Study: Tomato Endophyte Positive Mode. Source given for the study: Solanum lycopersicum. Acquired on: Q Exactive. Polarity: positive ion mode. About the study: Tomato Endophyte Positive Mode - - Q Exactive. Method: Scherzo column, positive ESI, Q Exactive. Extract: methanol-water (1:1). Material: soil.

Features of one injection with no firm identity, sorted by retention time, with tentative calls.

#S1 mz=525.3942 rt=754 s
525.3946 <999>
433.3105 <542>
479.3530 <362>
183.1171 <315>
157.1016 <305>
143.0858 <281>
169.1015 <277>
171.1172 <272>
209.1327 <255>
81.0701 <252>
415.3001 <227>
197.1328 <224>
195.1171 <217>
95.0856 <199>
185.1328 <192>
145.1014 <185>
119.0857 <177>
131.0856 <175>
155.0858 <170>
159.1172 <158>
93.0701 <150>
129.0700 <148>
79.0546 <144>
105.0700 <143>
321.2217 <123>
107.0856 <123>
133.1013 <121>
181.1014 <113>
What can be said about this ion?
Tentative composition C34H53O4+.
Assigned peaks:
  525.3946 = precursor
  479.3530 = C32H47O3+
  321.2217 = C23H29O+
  209.1327 = C16H17+
  197.1328 = C15H17+
  195.1171 = C15H15+
  185.1328 = C14H17+
  183.1171 = C14H15+
  181.1014 = C14H13+
  171.1172 = C13H15+
  169.1015 = C13H13+
  159.1172 = C12H15+
  157.1016 = C12H13+
  155.0858 = C12H11+
  145.1014 = C11H13+
  143.0858 = C11H11+
  133.1013 = C10H13+
  131.0856 = C10H11+
  129.0700 = C10H9+
  119.0857 = C9H11+
  107.0856 = C8H11+
  105.0700 = C8H9+
  95.0856 = C7H11+
  93.0701 = C7H9+
  81.0701 = C6H9+
  79.0546 = C6H7+

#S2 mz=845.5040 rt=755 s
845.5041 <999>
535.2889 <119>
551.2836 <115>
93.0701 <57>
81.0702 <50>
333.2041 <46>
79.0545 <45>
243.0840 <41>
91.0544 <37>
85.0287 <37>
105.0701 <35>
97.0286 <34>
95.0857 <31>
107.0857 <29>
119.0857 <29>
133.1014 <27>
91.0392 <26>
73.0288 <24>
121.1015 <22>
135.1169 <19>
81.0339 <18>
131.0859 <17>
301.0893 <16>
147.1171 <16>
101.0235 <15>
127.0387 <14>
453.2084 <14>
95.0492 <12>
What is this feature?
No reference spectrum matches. No formula scored well. By mass alone: 147.1171 C11H15+, 135.1169 C10H15+, 133.1014 C10H13+, 131.0859 C10H11+, 121.1015 C9H13+, 119.0857 C9H11+, 107.0857 C8H11+, 105.0701 C8H9+, 101.0235 C4H5O3+, 97.0286 C5H5O2+, 95.0857 C7H11+, 95.0492 C6H7O+, 93.0701 C7H9+, 91.0544 C7H7+, 91.0392 C3H7O3+, 85.0287 C4H5O2+, 81.0702 C6H9+, 81.0339 C5H5O+, 79.0545 C6H7+, 73.0288 C3H5O2+.

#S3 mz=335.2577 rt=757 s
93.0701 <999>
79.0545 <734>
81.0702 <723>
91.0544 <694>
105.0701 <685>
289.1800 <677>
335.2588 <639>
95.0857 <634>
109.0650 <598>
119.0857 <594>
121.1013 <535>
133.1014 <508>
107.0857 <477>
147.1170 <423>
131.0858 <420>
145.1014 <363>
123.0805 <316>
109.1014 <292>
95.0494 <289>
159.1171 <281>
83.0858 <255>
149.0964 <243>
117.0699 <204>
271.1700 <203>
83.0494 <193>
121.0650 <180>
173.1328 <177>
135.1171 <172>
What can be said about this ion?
A weak lead: MG 18:3, C21H36O4, [M+H-H2O]+.
Assigned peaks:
  335.2588 = precursor
  173.1328 = C13H17+
  159.1171 = C12H15+
  149.0964 = C10H13O+
  147.1170 = C11H15+
  145.1014 = C11H13+
  135.1171 = C10H15+
  133.1014 = C10H13+
  131.0858 = C10H11+
  123.0805 = C8H11O+
  121.1013 = C9H13+
  121.0650 = C8H9O+
  119.0857 = C9H11+
  117.0699 = C9H9+
  109.1014 = C8H13+
  109.0650 = C7H9O+
  107.0857 = C8H11+
  105.0701 = C8H9+
  95.0857 = C7H11+
  95.0494 = C6H7O+
  93.0701 = C7H9+
  91.0544 = C7H7+
  83.0858 = C6H11+
  83.0494 = C5H7O+
  81.0702 = C6H9+
  79.0545 = C6H7+

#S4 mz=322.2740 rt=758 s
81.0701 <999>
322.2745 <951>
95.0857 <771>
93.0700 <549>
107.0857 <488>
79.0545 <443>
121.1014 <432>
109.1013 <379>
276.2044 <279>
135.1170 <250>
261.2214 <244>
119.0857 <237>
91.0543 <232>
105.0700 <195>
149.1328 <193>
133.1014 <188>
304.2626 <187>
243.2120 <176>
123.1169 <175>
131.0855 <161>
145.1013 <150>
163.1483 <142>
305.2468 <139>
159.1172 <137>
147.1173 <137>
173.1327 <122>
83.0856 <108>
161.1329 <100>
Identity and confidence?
A weak lead: NAE 18:3, C20H35NO2, [M+H]+.
Assigned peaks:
  322.2745 = precursor
  305.2468 = C20H33O2+
  304.2626 = C20H34NO+
  261.2214 = C18H29O+
  243.2120 = C18H27+
  173.1327 = C13H17+
  163.1483 = C12H19+
  161.1329 = C12H17+
  159.1172 = C12H15+
  149.1328 = C11H17+
  147.1173 = C11H15+
  145.1013 = C11H13+
  135.1170 = C10H15+
  133.1014 = C10H13+
  131.0855 = C10H11+
  123.1169 = C9H15+
  121.1014 = C9H13+
  119.0857 = C9H11+
  109.1013 = C8H13+
  107.0857 = C8H11+
  105.0700 = C8H9+
  95.0857 = C7H11+
  93.0700 = C7H9+
  91.0543 = C7H7+
  83.0856 = C6H11+
  81.0701 = C6H9+
  79.0545 = C6H7+

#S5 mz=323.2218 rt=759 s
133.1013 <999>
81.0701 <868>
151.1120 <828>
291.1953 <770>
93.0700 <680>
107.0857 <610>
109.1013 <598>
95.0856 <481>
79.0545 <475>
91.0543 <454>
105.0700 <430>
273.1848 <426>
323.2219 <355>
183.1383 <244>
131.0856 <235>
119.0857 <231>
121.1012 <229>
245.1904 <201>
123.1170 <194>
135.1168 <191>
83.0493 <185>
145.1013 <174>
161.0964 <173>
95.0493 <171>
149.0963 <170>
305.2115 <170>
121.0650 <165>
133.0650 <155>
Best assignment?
A weak lead: FA 18:4;O2 methyl ester, C19H30O4, [M+H]+.
Assigned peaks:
  323.2219 = precursor
  305.2115 = C19H29O3+
  291.1953 = C18H27O3+
  273.1848 = C18H25O2+
  245.1904 = C17H25O+
  183.1383 = C11H19O2+
  161.0964 = C11H13O+
  151.1120 = C10H15O+
  149.0963 = C10H13O+
  145.1013 = C11H13+
  135.1168 = C10H15+
  133.1013 = C10H13+
  133.0650 = C9H9O+
  131.0856 = C10H11+
  123.1170 = C9H15+
  121.1012 = C9H13+
  121.0650 = C8H9O+
  119.0857 = C9H11+
  109.1013 = C8H13+
  107.0857 = C8H11+
  105.0700 = C8H9+
  95.0856 = C7H11+
  95.0493 = C6H7O+
  93.0700 = C7H9+
  91.0543 = C7H7+
  83.0493 = C5H7O+
  81.0701 = C6H9+
  79.0545 = C6H7+

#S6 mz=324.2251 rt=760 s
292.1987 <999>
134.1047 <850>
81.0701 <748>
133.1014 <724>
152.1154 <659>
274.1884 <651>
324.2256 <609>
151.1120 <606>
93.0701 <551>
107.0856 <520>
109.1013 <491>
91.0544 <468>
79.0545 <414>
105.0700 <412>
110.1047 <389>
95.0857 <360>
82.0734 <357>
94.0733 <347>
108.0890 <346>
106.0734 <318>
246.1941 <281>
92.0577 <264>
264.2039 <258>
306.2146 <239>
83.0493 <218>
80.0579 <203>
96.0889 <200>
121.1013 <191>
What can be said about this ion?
Ion formula C19H31O4+; adduct and structure open. What was isolated is the M+1 isotope of that ion.

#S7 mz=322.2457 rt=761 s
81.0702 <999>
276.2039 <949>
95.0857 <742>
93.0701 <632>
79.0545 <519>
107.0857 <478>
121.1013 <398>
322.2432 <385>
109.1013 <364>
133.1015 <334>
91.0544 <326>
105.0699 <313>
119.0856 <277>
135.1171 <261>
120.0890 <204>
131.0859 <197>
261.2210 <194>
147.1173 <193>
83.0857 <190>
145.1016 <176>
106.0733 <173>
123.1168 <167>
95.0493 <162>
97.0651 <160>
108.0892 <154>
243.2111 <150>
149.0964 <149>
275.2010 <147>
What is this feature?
Tentative composition C20H33O3+. What was isolated is the M+1 isotope of that ion.

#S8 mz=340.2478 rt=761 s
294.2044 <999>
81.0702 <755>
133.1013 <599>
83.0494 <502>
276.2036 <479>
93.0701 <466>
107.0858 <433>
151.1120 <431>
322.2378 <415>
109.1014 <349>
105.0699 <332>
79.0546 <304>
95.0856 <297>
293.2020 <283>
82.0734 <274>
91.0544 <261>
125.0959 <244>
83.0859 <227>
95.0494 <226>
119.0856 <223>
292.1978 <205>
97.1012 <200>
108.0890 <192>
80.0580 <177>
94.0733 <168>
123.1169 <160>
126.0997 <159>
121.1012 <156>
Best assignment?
Ion formula C19H34NO4+; adduct and structure open.
Assigned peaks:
  322.2378 = C19H32NO3+
  151.1120 = C10H15O+
  133.1013 = C10H13+
  125.0959 = C8H13O+
  123.1169 = C9H15+
  121.1012 = C9H13+
  119.0856 = C9H11+
  109.1014 = C8H13+
  107.0858 = C8H11+
  105.0699 = C8H9+
  97.1012 = C7H13+
  95.0856 = C7H11+
  95.0494 = C6H7O+
  93.0701 = C7H9+
  91.0544 = C7H7+
  83.0859 = C6H11+
  83.0494 = C5H7O+
  81.0702 = C6H9+
  79.0546 = C6H7+

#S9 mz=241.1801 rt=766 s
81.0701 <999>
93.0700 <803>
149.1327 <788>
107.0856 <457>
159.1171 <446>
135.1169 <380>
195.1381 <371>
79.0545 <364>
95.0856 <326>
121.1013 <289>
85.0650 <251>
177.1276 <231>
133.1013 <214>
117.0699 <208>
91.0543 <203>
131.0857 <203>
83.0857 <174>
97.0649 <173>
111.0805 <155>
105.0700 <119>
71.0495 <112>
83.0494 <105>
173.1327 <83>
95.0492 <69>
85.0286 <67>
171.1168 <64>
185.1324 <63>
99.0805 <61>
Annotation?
A weak lead: FA 12:2;O ethyl ester, C14H24O3, [M+H]+.
Assigned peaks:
  195.1381 = C12H19O2+
  177.1276 = C12H17O+
  173.1327 = C13H17+
  171.1168 = C13H15+
  159.1171 = C12H15+
  149.1327 = C11H17+
  135.1169 = C10H15+
  131.0857 = C10H11+
  121.1013 = C9H13+
  117.0699 = C9H9+
  111.0805 = C7H11O+
  107.0856 = C8H11+
  105.0700 = C8H9+
  99.0805 = C6H11O+
  97.0649 = C6H9O+
  95.0856 = C7H11+
  95.0492 = C6H7O+
  93.0700 = C7H9+
  91.0543 = C7H7+
  85.0650 = C5H9O+
  85.0286 = C4H5O2+
  83.0857 = C6H11+
  83.0494 = C5H7O+
  81.0701 = C6H9+
  79.0545 = C6H7+
  71.0495 = C4H7O+

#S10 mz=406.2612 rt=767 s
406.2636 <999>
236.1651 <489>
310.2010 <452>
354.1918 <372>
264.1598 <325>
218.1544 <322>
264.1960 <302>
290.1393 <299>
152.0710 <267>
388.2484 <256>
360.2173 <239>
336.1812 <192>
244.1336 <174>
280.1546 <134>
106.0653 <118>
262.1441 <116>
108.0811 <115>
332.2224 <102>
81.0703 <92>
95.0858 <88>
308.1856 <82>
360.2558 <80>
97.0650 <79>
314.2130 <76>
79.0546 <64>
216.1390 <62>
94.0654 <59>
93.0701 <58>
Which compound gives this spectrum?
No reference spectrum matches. No formula scored well. Mass differences fit CH2O2 to 360.2558. By mass alone: 152.0710 C8H10NO2+, 108.0811 C7H10N+, 106.0653 C7H8N+, 97.0650 C6H9O+, 95.0858 C7H11+, 94.0654 C6H8N+, 93.0701 C7H9+, 81.0703 C6H9+, 79.0546 C6H7+.

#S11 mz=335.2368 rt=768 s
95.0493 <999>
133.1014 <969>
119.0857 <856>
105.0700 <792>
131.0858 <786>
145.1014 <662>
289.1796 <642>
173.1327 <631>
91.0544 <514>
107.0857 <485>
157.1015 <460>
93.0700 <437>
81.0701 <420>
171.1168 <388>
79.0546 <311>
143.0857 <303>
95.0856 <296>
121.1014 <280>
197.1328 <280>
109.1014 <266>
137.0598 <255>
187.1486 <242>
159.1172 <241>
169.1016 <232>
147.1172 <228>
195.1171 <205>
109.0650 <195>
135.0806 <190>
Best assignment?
Tentative composition C24H31O+.
Assigned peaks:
  197.1328 = C15H17+
  195.1171 = C15H15+
  187.1486 = C14H19+
  173.1327 = C13H17+
  171.1168 = C13H15+
  169.1016 = C13H13+
  159.1172 = C12H15+
  157.1015 = C12H13+
  147.1172 = C11H15+
  145.1014 = C11H13+
  143.0857 = C11H11+
  135.0806 = C9H11O+
  133.1014 = C10H13+
  131.0858 = C10H11+
  121.1014 = C9H13+
  119.0857 = C9H11+
  109.1014 = C8H13+
  109.0650 = C7H9O+
  107.0857 = C8H11+
  105.0700 = C8H9+
  95.0856 = C7H11+
  95.0493 = C6H7O+
  93.0700 = C7H9+
  91.0544 = C7H7+
  81.0701 = C6H9+
  79.0546 = C6H7+

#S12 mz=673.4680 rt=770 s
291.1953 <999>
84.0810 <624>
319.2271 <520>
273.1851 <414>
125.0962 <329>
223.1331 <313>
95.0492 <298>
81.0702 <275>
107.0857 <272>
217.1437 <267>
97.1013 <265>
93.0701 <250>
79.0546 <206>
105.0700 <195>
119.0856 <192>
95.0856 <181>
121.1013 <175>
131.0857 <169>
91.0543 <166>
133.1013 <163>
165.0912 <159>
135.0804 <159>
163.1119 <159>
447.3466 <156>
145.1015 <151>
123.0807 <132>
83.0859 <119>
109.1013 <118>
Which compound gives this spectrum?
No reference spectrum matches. No formula scored well. By mass alone: 163.1119 C11H15O+, 145.1015 C11H13+, 133.1013 C10H13+, 131.0857 C10H11+, 125.0962 C8H13O+, 123.0807 C8H11O+, 121.1013 C9H13+, 119.0856 C9H11+, 109.1013 C8H13+, 107.0857 C8H11+, 105.0700 C8H9+, 97.1013 C7H13+, 95.0856 C7H11+, 95.0492 C6H7O+, 93.0701 C7H9+, 91.0543 C7H7+, 84.0810 C5H10N+, 83.0859 C6H11+, 81.0702 C6H9+, 79.0546 C6H7+.

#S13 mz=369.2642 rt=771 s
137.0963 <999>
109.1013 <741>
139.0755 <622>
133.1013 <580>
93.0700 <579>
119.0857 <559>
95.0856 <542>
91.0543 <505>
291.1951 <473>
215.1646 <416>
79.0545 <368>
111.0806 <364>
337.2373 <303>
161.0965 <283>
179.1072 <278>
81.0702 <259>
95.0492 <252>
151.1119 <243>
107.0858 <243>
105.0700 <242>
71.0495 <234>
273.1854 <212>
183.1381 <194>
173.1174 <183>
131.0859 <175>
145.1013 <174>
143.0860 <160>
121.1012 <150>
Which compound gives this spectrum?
Ion C21H37O5+, likely [M+H]+ of C21H36O5; structure open.
Assigned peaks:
  337.2373 = C20H33O4+
  291.1951 = C18H27O3+
  273.1854 = C18H25O2+
  215.1646 = C12H23O3+
  183.1381 = C11H19O2+
  179.1072 = C11H15O2+
  173.1174 = C9H17O3+
  161.0965 = C11H13O+
  151.1119 = C10H15O+
  145.1013 = C11H13+
  143.0860 = C11H11+
  139.0755 = C8H11O2+
  137.0963 = C9H13O+
  133.1013 = C10H13+
  131.0859 = C10H11+
  121.1012 = C9H13+
  119.0857 = C9H11+
  111.0806 = C7H11O+
  109.1013 = C8H13+
  107.0858 = C8H11+
  105.0700 = C8H9+
  95.0856 = C7H11+
  95.0492 = C6H7O+
  93.0700 = C7H9+
  91.0543 = C7H7+
  81.0702 = C6H9+
  79.0545 = C6H7+
  71.0495 = C4H7O+

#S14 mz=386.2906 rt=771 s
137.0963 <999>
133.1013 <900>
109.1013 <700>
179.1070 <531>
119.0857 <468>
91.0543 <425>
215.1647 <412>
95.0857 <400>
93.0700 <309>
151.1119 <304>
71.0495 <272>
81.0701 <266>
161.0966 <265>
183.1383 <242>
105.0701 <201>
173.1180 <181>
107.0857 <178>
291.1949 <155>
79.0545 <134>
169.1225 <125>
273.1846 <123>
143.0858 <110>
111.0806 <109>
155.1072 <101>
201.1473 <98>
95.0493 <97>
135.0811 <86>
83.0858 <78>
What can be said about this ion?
Ion C21H40NO5+, likely [M+NH4]+ of C21H36O5; structure open. Likely class: Fatty Acyls.
Assigned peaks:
  291.1949 = C18H27O3+
  273.1846 = C18H25O2+
  215.1647 = C12H23O3+
  183.1383 = C11H19O2+
  179.1070 = C11H15O2+
  173.1180 = C9H17O3+
  169.1225 = C10H17O2+
  161.0966 = C11H13O+
  155.1072 = C9H15O2+
  151.1119 = C10H15O+
  143.0858 = C11H11+
  137.0963 = C9H13O+
  135.0811 = C9H11O+
  133.1013 = C10H13+
  119.0857 = C9H11+
  111.0806 = C7H11O+
  109.1013 = C8H13+
  107.0857 = C8H11+
  105.0701 = C8H9+
  95.0857 = C7H11+
  95.0493 = C6H7O+
  93.0700 = C7H9+
  91.0543 = C7H7+
  83.0858 = C6H11+
  81.0701 = C6H9+
  79.0545 = C6H7+
  71.0495 = C4H7O+

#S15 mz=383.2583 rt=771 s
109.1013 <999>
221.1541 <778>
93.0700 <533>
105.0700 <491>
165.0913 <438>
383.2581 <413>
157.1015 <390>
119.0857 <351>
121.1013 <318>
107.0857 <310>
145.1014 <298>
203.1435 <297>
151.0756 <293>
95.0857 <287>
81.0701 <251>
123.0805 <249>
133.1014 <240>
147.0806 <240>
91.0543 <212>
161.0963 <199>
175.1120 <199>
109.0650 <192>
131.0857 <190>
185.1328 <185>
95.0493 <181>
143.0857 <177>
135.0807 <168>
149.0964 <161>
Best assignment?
Ion C25H35O3+, likely [M+H]+ of C25H34O3; structure open.
Structure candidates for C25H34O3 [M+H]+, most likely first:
  5,6-epoxy-3-hydroxy-5,6-dihydro-12'-apo-beta-caroten-12'-al, CC(C=O)=CC=CC=C(C)C=CC=C(C)C=CC12OC1(C)CC(O)CC2(C)C, p=0.25
  CC(C=O)=CC=CC=C(C)C=CC=C(C)C=C=C1C(C)(C)CC(O)CC1(C)O, p=0.04
  CC(C=CC=C(C)C=CC1=C(C)C(=O)C(O)CC1(C)C)=CC=CC=C(C)CO (in silico), p=0.03
  other, p=0.68
Assigned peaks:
  383.2581 = precursor
  221.1541 = C14H21O2+
  203.1435 = C14H19O+
  185.1328 = C14H17+
  175.1120 = C12H15O+
  165.0913 = C10H13O2+
  161.0963 = C11H13O+
  157.1015 = C12H13+
  151.0756 = C9H11O2+
  149.0964 = C10H13O+
  147.0806 = C10H11O+
  145.1014 = C11H13+
  143.0857 = C11H11+
  135.0807 = C9H11O+
  133.1014 = C10H13+
  131.0857 = C10H11+
  123.0805 = C8H11O+
  121.1013 = C9H13+
  119.0857 = C9H11+
  109.1013 = C8H13+
  109.0650 = C7H9O+
  107.0857 = C8H11+
  105.0700 = C8H9+
  95.0857 = C7H11+
  95.0493 = C6H7O+
  93.0700 = C7H9+
  91.0543 = C7H7+
  81.0701 = C6H9+

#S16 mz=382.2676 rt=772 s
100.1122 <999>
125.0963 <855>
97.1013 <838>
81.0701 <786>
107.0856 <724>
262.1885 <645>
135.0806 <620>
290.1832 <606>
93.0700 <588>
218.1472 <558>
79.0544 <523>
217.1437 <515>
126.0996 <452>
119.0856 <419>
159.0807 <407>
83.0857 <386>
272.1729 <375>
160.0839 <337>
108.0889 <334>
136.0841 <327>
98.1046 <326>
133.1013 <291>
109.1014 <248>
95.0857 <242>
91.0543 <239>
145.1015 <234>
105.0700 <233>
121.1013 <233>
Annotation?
Tentative composition C22H37O5+. What was isolated is the M+1 isotope of that ion.

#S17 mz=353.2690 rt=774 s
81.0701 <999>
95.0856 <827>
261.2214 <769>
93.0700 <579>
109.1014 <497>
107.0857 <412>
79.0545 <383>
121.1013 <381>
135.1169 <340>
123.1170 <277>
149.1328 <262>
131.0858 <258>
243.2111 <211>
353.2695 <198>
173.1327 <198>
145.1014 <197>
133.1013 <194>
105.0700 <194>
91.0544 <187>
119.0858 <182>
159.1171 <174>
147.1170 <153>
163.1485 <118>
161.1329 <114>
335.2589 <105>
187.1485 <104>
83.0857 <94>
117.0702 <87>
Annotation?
A weak lead: MG 18:3, C21H36O4, [M+H]+.
Assigned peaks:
  353.2695 = precursor
  335.2589 = C21H35O3+
  261.2214 = C18H29O+
  243.2111 = C18H27+
  187.1485 = C14H19+
  173.1327 = C13H17+
  163.1485 = C12H19+
  161.1329 = C12H17+
  159.1171 = C12H15+
  149.1328 = C11H17+
  147.1170 = C11H15+
  145.1014 = C11H13+
  135.1169 = C10H15+
  133.1013 = C10H13+
  131.0858 = C10H11+
  123.1170 = C9H15+
  121.1013 = C9H13+
  119.0858 = C9H11+
  117.0702 = C9H9+
  109.1014 = C8H13+
  107.0857 = C8H11+
  105.0700 = C8H9+
  95.0856 = C7H11+
  93.0700 = C7H9+
  91.0544 = C7H7+
  83.0857 = C6H11+
  81.0701 = C6H9+
  79.0545 = C6H7+

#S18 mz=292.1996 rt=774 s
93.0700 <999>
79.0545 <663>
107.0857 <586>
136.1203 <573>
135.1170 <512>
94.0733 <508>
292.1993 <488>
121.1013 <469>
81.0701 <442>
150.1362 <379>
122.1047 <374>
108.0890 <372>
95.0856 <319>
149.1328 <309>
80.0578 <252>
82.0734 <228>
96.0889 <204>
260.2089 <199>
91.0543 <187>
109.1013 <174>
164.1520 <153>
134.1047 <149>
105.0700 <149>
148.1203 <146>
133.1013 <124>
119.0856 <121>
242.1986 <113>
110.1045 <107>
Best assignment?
Ion formula C18H27O3+; adduct and structure open. What was isolated is the M+1 isotope of that ion.

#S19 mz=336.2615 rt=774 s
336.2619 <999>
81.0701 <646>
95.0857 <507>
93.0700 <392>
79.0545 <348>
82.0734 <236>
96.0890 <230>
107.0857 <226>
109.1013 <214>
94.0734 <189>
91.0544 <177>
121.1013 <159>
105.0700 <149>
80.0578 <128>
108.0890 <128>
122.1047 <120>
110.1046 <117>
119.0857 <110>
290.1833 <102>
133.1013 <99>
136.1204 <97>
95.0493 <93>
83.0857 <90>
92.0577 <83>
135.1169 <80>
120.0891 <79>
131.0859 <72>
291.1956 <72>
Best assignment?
Ion formula C21H35O3+; adduct and structure open. What was isolated is the M+1 isotope of that ion.
